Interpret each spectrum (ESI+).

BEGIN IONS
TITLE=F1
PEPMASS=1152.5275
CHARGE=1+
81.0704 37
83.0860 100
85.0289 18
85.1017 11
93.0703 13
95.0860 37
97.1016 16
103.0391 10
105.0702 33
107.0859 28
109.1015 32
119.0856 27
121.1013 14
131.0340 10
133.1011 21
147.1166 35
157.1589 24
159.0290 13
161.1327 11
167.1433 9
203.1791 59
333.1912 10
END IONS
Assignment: Small ions: 167.1433 C11H19O+, 161.1327 C12H17+, 159.0290 C6H7O5+, 157.1589 C10H21O+, 147.1166 C11H15+, 133.1011 C10H13+, 131.0340 C5H7O4+, 121.1013 C9H13+, 119.0856 C9H11+, 109.1015 C8H13+, 107.0859 C8H11+, 105.0702 C8H9+, 103.0391 C4H7O3+, 97.1016 C7H13+, 95.0860 C7H11+, 93.0703 C7H9+, 85.1017 C6H13+, 85.0289 C4H5O2+, 83.0860 C6H11+, 81.0704 C6H9+. Retention time: 240 s.

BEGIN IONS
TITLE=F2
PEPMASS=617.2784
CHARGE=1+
83.0496 17 C5H7O+
85.0289 100 C4H5O2+
97.0289 32 C5H5O2+
103.0393 38 C4H7O3+
111.0442 21 C6H7O2+
115.0395 24 C5H7O3+
127.0391 33 C6H7O3+
129.0548 18 C6H9O3+
145.0499 22 C6H9O4+
163.0599 16 C6H11O5+
172.0599 65
173.0639 16
175.0603 14 C7H11O5+
187.1484 20 C14H19+
189.0762 13 C8H13O5+
201.1639 15 C15H21+
202.0710 21
203.0743 13
423.2332 22
437.2139 42 C21H34NaO8+ (C6H12O6 lost)
511.2157 18 C23H36NaO11+ (C4H10O3 lost)
617.2761 76 C27H46NaO14+ precursor
END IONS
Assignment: C27H46NaO14+; most likely C27H46O14 as [M+Na]+. No structure assigned. This scan alone may not settle the call. Retention time: 231 s.

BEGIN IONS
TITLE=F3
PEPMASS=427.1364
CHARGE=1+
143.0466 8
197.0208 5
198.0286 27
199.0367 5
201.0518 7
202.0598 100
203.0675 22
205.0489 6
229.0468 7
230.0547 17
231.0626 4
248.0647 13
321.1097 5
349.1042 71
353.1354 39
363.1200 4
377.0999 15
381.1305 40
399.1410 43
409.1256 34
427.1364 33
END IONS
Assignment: Likely calcium adduct ion: CaC15H28N2O8Na+. Retention time: 240 s.

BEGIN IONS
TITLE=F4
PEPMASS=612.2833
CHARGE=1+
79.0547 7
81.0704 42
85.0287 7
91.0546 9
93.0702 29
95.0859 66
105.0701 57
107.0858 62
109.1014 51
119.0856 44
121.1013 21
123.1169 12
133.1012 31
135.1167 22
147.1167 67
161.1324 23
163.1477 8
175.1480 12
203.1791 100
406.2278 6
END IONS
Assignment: Tentative formulas, best first: C30H46NO10S+ (95% of fragment height). Small ions: 161.1324 C12H17+, 147.1167 C11H15+, 135.1167 C10H15+, 133.1012 C10H13+, 123.1169 C9H15+, 121.1013 C9H13+, 119.0856 C9H11+, 109.1014 C8H13+, 107.0858 C8H11+, 105.0701 C8H9+, 95.0859 C7H11+, 93.0702 C7H9+, 91.0546 C7H7+, 85.0287 C4H5O2+, 81.0704 C6H9+, 79.0547 C6H7+. Retention time: 241 s.

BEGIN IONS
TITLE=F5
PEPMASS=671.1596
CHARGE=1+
183.0282 17 C8H7O5+
253.0860 11 C16H13O3+
285.0406 5 C15H9O6+
286.0450 7
287.0501 8
301.0349 5 C15H9O7+
336.0642 5
339.0518 5
353.0672 6
354.0724 6
377.0656 5 C21H13O7+
378.0737 11 C21H14O7+•
391.0794 7
392.0917 5
393.0963 61 C22H17O7+
407.1119 29 C23H19O7+
435.1047 9
463.1009 24
467.1336 18 C25H23O9+
495.1278 100 C26H23O10+ (C6H8O6 lost)
END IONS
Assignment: C32H31O16+; most likely C32H30O16 as [M+H]+. No structure assigned. Retention time: 239 s.

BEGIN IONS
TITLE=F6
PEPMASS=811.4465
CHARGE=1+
83.0496 15 C5H7O+
85.0289 100 C4H5O2+
95.0860 22 C7H11+
107.0858 12 C8H11+
111.0443 15 C6H7O2+
119.0855 16 C9H11+
121.1012 13 C9H13+
129.0547 30 C6H9O3+
133.1011 18 C10H13+
145.1006 17 C11H13+
147.1171 13 C11H15+
159.1170 20 C12H15+
173.1323 16 C13H17+
175.1479 13 C13H19+
187.1481 62 C14H19+
189.1275 11 C13H17O+
199.1480 19 C15H19+
201.1635 33 C15H21+
203.1429 55 C14H19O+
217.1582 11 C15H21O+
231.1749 12 C16H23O+
421.3085 14
END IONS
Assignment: C42H67O15+; most likely C42H66O15 as [M+H]+. No structure assigned. Likely class: Prenol lipids. Retention time: 232 s.

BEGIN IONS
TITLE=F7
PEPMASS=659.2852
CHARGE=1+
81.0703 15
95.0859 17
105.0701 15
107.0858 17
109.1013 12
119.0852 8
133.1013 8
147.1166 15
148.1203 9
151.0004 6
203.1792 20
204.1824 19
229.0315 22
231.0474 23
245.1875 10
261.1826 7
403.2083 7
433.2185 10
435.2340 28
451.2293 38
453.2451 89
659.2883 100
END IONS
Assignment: Small ions: 147.1166 C11H15+, 133.1013 C10H13+, 119.0852 C9H11+, 109.1013 C8H13+, 107.0858 C8H11+, 105.0701 C8H9+, 95.0859 C7H11+, 81.0703 C6H9+. Retention time: 233 s.

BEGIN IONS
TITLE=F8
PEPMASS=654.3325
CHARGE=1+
79.0548 9 C6H7+
81.0704 43 C6H9+
85.0288 7 C4H5O2+
91.0547 9 C7H7+
93.0703 28 C7H9+
95.0859 63 C7H11+
105.0701 51 C8H9+
107.0858 63 C8H11+
109.1014 50 C8H13+
119.0856 41 C9H11+
121.1012 24 C9H13+
123.1169 11 C9H15+
133.1012 30 C10H13+
135.1168 15 C10H15+
141.0182 6 C6H5O4+
147.1167 71 C11H15+
161.1323 23 C12H17+
163.1480 11 C12H19+
173.0443 11 C7H9O5+
175.1480 12 C13H19+
203.1792 100 C15H23+
END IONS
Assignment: C29H52NO15+; most likely C29H48O15 as [M+NH4]+. No structure assigned. Retention time: 236 s.

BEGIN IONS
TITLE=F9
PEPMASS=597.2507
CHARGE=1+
81.0705 25 C6H9+
93.0704 20 C7H9+
95.0859 42 C7H11+
105.0703 21 C8H9+
107.0857 33 C8H11+
109.1013 19 C8H13+
111.0446 13 C6H7O2+
119.0857 22 C9H11+
133.1013 17 C10H13+
147.1165 30 C11H15+
148.1197 14
161.1327 13 C12H17+
177.0545 20 C10H9O3+
191.0699 33 C11H11O3+
192.0777 17 C11H12O3+•
203.1792 28 C15H23+
204.1835 27
403.2083 56 C21H32NaO6+ (C6H10O7 lost)
405.2250 31 C21H34NaO6+ (C6H8O7 lost)
418.1603 12 C20H27NaO8+•
421.2186 100
597.2501 91 C27H42NaO13+ precursor
END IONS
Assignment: C27H42NaO13+; most likely C27H42O13 as [M+Na]+. No structure assigned. This ion alone may not settle the call. Retention time: 238 s.

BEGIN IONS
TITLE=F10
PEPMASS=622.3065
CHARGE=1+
79.0547 14 C6H7+
81.0704 62 C6H9+
85.0289 6 C4H5O2+
91.0546 16 C7H7+
93.0703 43 C7H9+
95.0859 90 C7H11+
105.0701 78 C8H9+
107.0858 96 C8H11+
109.1014 69 C8H13+
119.0856 57 C9H11+
121.1012 32 C9H13+
123.1169 17 C9H15+
133.1011 48 C10H13+
135.1167 24 C10H15+
141.0181 6 C6H5O4+
147.1166 97 C11H15+
159.1166 4 C12H15+
161.1323 30 C12H17+
163.1479 16 C12H19+
173.0443 7 C7H9O5+
175.1480 15 C13H19+
203.1792 100 C15H23+
END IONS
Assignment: Tentative composition C28H48NO14+. Retention time: 237 s.

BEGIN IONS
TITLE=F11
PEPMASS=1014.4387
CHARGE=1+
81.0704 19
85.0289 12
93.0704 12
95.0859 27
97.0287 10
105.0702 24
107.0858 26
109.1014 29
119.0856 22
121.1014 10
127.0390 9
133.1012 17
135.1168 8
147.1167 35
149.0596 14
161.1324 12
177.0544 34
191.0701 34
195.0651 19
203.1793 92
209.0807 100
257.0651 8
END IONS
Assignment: Small ions: 161.1324 C12H17+, 147.1167 C11H15+, 135.1168 C10H15+, 133.1012 C10H13+, 127.0390 C6H7O3+, 121.1014 C9H13+, 119.0856 C9H11+, 109.1014 C8H13+, 107.0858 C8H11+, 105.0702 C8H9+, 97.0287 C5H5O2+, 95.0859 C7H11+, 93.0704 C7H9+, 85.0289 C4H5O2+, 81.0704 C6H9+. Retention time: 233 s.

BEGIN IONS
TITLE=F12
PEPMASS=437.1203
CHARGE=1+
95.0860 43 C7H11+
105.0701 42 C8H9+
119.0856 100 C9H11+
131.0857 35 C10H11+
145.1010 81 C11H13+
157.1010 48 C12H13+
159.1165 39 C12H15+
161.0959 44 C11H13O+
161.1322 37 C12H17+
173.1324 64 C13H17+
175.1478 49
185.1322 76 C14H17+
187.1479 99 C14H19+
189.1271 74 C13H17O+
199.1479 59 C15H19+
201.1637 61
203.1429 50 C14H19O+
215.1427 65 C15H19O+
277.1768 39
373.0677 69
391.2986 38
405.0934 57
END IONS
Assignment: C22H22NaO8+; most likely C22H22O8 as [M+Na]+. No structure assigned. This scan alone may not settle the call. Retention time: 234 s.

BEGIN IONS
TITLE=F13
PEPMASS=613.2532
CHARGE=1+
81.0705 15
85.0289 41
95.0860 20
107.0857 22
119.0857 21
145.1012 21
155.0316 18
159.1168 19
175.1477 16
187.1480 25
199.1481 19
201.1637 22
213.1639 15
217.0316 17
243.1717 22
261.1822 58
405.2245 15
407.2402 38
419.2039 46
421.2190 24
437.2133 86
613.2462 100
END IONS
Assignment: Small ions: 159.1168 C12H15+, 145.1012 C11H13+, 119.0857 C9H11+, 107.0857 C8H11+, 95.0860 C7H11+, 85.0289 C4H5O2+, 81.0705 C6H9+. Retention time: 234 s.

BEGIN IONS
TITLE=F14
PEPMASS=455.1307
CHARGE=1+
197.0207 26 C10H6NaO3+
198.0287 24 C10H7NaO3+•
199.0366 13 C10H8NaO3+
229.0469 100 C11H10NaO4+
230.0547 5
231.0627 21 C11H12NaO4+
247.0570 6 C11H12NaO5+
261.1822 7
345.0727 5
373.0677 22
377.0992 15 C20H18NaO6+ (C2H6O3 lost)
405.0941 27
409.1242 4
423.1042 21 C21H20NaO8+ (CH4O lost)
437.1206 30 C22H22NaO8+ (H2O lost)
455.1299 17 C22H24NaO9+ precursor
END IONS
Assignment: Tentative composition C22H24NaO9+. Retention time: 242 s.

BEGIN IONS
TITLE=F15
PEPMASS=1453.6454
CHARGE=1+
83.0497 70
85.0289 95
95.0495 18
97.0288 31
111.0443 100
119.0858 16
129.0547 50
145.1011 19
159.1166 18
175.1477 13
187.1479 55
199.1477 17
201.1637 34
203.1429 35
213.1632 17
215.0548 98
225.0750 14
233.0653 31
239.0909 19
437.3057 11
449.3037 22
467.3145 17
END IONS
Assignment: Small ions: 159.1166 C12H15+, 145.1011 C11H13+, 129.0547 C6H9O3+, 119.0858 C9H11+, 111.0443 C6H7O2+, 97.0288 C5H5O2+, 95.0495 C6H7O+, 85.0289 C4H5O2+, 83.0497 C5H7O+. Retention time: 235 s.

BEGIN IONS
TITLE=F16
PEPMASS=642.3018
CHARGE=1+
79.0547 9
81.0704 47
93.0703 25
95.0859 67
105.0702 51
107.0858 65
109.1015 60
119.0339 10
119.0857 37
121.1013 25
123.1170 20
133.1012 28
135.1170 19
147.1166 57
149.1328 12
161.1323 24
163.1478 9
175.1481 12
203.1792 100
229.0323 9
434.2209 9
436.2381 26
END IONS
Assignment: Small ions: 163.1478 C12H19+, 161.1323 C12H17+, 149.1328 C11H17+, 147.1166 C11H15+, 135.1170 C10H15+, 133.1012 C10H13+, 123.1170 C9H15+, 121.1013 C9H13+, 119.0857 C9H11+, 119.0339 C4H7O4+, 109.1015 C8H13+, 107.0858 C8H11+, 105.0702 C8H9+, 95.0859 C7H11+, 93.0703 C7H9+, 81.0704 C6H9+, 79.0547 C6H7+. Retention time: 241 s.

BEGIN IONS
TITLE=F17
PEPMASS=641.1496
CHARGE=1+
81.0704 8 C6H9+
95.0859 12 C7H11+
105.0701 9 C8H9+
107.0856 11 C8H11+
109.1013 9 C8H13+
119.0857 7 C9H11+
147.1165 10 C11H15+
153.0181 21 C7H5O4+
203.1791 13
204.1825 13
253.0856 13 C16H13O3+
323.0549 17 C18H11O6+
324.0620 20
361.0707 8 C21H13O6+
363.0857 82 C21H15O6+
377.1016 35 C22H17O6+
387.0857 9 C23H15O6+
405.0964 12 C23H17O7+
433.0913 44 C24H17O8+
435.2331 7
437.1220 20
465.1174 100 C25H21O9+ (C6H8O6 lost)
END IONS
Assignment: C31H29O15+; most likely C31H28O15 as [M+H]+. No structure assigned. Retention time: 238 s.

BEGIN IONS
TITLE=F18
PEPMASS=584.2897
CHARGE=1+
85.0289 100 C4H5O2+
97.0288 80 C5H5O2+
99.0445 8 C5H7O2+
103.0393 45 C4H7O3+
109.0288 5 C6H5O2+
111.1170 5 C8H15+
115.0391 38 C5H7O3+
127.0389 53 C6H7O3+
145.0494 26 C6H9O4+
157.0494 31 C7H9O4+
163.0600 20 C6H11O5+
175.0599 22 C7H11O5+
223.0602 6 C11H11O5+
241.0702 11 C11H13O6+
259.0811 9 C11H15O7+
277.0914 35 C11H17O8+
END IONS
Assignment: Tentative composition C23H47NNaO14+. This ion alone may not settle the call. Retention time: 235 s.

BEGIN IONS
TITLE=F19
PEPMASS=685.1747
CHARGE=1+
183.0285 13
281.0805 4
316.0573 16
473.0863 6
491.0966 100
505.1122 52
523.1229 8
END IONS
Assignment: Tentative formulas, best first: C33H33O16+ (97% of fragment height). Top candidate: [M+H]+ of C33H32O16. Under C33H33O16+: main product ions: 523.1229 C27H23O11+, 505.1122 C27H21O10+, 491.0966 C26H19O10+, 473.0863 C26H17O9+, 281.0805 C17H13O4+, 183.0285 C8H7O5+. Neutral losses: C6H12O6 to 505.1122. Retention time: 237 s.

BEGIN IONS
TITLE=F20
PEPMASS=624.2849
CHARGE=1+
79.0548 8 C6H7+
81.0704 40 C6H9+
91.0547 8 C7H7+
93.0703 26 C7H9+
95.0859 59 C7H11+
105.0702 43 C8H9+
107.0858 52 C8H11+
109.1014 43 C8H13+
119.0857 36 C9H11+
121.1012 21 C9H13+
123.1169 14 C9H15+
133.1012 28 C10H13+
135.1168 18 C10H15+
147.1167 61 C11H15+
161.1323 21 C12H17+
163.1480 12 C12H19+
175.0237 5 C6H7O6+
175.1480 12 C13H19+
195.0651 10 C10H11O4+
203.1792 100 C15H23+
END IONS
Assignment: C27H46NO15+; most likely C27H42O15 as [M+NH4]+. No structure assigned. Retention time: 241 s.

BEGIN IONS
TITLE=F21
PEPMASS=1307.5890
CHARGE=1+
83.0497 64 C5H7O+
85.0289 95 C4H5O2+
95.0496 17 C6H7O+
95.0860 19 C7H11+
97.0287 34 C5H5O2+
111.0442 90 C6H7O2+
119.0856 16 C9H11+
129.0546 45 C6H9O3+
133.1010 16 C10H13+
145.1011 22 C11H13+
159.1170 21 C12H15+
173.1323 18 C13H17+
187.1480 67 C14H19+
199.1480 17 C15H19+
201.1634 40 C15H21+
203.1430 35 C14H19O+
213.1631 19 C16H21+
215.0547 100 C9H11O6+
231.1740 14 C16H23O+
233.0648 35
449.3034 20
467.3157 19 C30H43O4+
END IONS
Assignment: Tentatively CC(=O)OC1C(C)OC(OC(=O)C23CCC(C)(C)CC2C2=CCC4C5(C)CC(O)C(OC6OC(C(=O)O)C(O)C(OC7OCC(O)C(O)C7O)C6O)C(C)(C(=O)O)C5CCC4(C)C2(C)CC3)C(OC2OC(C)C(OC3OC(CO)C(O)C(O)C3O)C(O)C2O)C1O or a related isomer (C61H94O30, [M+H]+). Retention time: 235 s.

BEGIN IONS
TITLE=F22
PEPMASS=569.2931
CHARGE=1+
163.0755 3 C10H11O2+
201.0373 3 C6H10NaO6+
203.0530 2 C6H12NaO6+
249.1122 2 C14H17O4+
389.2304 4 C21H34NaO5+ (C6H12O6 lost)
391.2448 23 C21H36NaO5+ (C6H10O6 lost)
405.2243 5 C21H34NaO6+ (C6H12O5 lost)
407.2399 34 C21H36NaO6+ (C6H10O5 lost)
423.2331 4
569.2926 100 C27H46NaO11+ precursor
END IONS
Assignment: C27H46NaO11+; most likely C27H46O11 as [M+Na]+. No structure assigned. Retention time: 239 s.

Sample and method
Source: Stachytarpheta cayennensis
MS platform: Q Exactive
Extract: methanol-water (4:1)
Material: plant
Latitude and longitude as deposited: 21.59 N, 157.96 W
Method: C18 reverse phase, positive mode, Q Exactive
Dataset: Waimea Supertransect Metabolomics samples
